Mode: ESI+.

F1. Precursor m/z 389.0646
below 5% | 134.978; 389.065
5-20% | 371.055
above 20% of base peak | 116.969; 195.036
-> The ion at 195.036 would be the monomer if this is a proton-bound dimer. Mass differences fit H2O to 371.055. Retention time: 8.4 min.

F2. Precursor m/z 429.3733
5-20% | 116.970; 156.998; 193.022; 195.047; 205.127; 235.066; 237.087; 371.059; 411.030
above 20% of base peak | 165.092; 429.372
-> Composition C29H49O2+; not identified further. A better scan would help confirm this. Retention time: 8.4 min.

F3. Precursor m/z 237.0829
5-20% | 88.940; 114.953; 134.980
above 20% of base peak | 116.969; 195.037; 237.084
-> Likely calcium adduct ion: CaC8H21O3S+. Estimated probability 0.93. Retention time: 8.5 min.

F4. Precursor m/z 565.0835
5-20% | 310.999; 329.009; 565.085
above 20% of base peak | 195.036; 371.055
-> Candidate ion formulas, none certain: C16H27N2O16P2+ 0.14. Retention time: 8.7 min.

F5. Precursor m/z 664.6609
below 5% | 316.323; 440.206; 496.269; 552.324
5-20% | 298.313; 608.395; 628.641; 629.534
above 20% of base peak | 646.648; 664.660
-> Peaks explained: 646.648 C43H84NO2+, 628.641 C43H82NO+. A weak lead: Cer 43:1;O2, C43H85NO3, [M+H]+. Estimated probability 0.57. Retention time: 8.8 min.

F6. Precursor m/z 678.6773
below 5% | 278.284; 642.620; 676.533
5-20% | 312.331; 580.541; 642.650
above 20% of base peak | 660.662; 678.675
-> Tentative composition C44H88NO3+. A better scan would help confirm this. Retention time: 9.0 min.

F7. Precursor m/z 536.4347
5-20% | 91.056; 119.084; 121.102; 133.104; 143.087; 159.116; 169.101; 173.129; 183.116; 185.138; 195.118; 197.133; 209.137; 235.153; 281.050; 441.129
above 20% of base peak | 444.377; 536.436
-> Small ions: 169.101 C13H13+, 121.102 C9H13+. Retention time: 9.4 min.

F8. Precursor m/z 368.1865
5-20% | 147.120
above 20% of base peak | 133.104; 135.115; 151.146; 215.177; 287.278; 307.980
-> Tentative composition C22H26NO4+. A better scan would help confirm this. Some main peaks are unassigned, so the spectrum may be mixed. Retention time: 10.5 min.

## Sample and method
Organism listed for the study: Homo sapiens/Rattus norvegicus
Method: QTOF positive mode
Data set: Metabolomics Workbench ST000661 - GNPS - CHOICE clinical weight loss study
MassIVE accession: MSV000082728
